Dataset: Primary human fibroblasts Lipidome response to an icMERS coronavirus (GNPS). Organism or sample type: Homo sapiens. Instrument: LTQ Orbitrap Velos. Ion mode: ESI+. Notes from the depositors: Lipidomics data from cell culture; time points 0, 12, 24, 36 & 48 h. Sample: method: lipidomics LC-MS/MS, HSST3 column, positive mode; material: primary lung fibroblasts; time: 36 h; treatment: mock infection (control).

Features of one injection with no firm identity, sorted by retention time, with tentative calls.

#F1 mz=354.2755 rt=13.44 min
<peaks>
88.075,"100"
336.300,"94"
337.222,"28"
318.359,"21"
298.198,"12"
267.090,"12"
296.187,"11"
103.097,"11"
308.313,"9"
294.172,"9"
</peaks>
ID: Fragments with one fitting formula: 103.097 C3H11N4+, 88.075 C4H10NO+. No confident formula. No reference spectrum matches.

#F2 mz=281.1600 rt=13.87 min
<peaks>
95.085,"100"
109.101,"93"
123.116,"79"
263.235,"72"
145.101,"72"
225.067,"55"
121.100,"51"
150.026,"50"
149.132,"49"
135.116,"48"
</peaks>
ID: Fragments with one fitting formula: 149.132 C11H17+, 145.101 C11H13+, 135.116 C10H15+, 121.100 C9H13+. Ranked ion formulas (unconfirmed): C13H21N4O3+ (79% of fragment height). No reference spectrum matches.

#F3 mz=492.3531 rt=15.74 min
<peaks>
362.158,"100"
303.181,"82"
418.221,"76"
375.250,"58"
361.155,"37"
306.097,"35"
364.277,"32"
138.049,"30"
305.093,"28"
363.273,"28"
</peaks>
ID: No confident formula. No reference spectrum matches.

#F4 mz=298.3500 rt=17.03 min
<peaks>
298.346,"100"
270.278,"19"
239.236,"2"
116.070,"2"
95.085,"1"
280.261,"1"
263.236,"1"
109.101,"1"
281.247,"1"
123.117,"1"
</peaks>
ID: Fragments with one fitting formula: 95.085 C7H11+. No confident formula. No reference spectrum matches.

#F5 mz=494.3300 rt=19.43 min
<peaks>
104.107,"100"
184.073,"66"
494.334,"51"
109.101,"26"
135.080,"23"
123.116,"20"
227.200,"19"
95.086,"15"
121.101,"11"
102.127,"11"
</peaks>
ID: Fragments with one fitting formula: 123.116 C9H15+, 121.101 C9H13+, 109.101 C8H13+, 104.107 C5H14NO+, 102.127 C6H16N+, 95.086 C7H11+. Commonly read as 104.107 (choline), though other structures fit. Ranked ion formulas (unconfirmed): C28H48NO4S+ (83% of fragment height). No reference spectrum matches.

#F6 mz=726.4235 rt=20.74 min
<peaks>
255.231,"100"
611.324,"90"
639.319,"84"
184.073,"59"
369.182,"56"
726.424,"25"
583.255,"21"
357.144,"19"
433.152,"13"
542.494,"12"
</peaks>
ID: No confident formula. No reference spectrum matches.

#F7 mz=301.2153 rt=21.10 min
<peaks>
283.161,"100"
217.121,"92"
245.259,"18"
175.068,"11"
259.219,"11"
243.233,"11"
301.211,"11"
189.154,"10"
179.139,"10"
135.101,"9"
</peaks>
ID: The ion is C20H29O2+. This scan alone may not settle the call. Some main peaks are unassigned, so the spectrum may be mixed.

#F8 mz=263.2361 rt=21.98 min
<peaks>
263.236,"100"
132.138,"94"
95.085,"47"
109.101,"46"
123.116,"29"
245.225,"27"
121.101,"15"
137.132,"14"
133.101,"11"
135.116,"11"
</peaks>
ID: The ion is C18H31O+. (p = 1.00).
Peak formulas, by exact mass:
  m/z 263.236 C18H31O+ (precursor)
  m/z 245.225 C18H29+ (loss of H2O)
  m/z 137.132 C10H17+
  m/z 135.116 C10H15+
  m/z 133.101 C10H13+
  m/z 123.116 C9H15+
  m/z 121.101 C9H13+
  m/z 109.101 C8H13+
  m/z 95.085 C7H11+
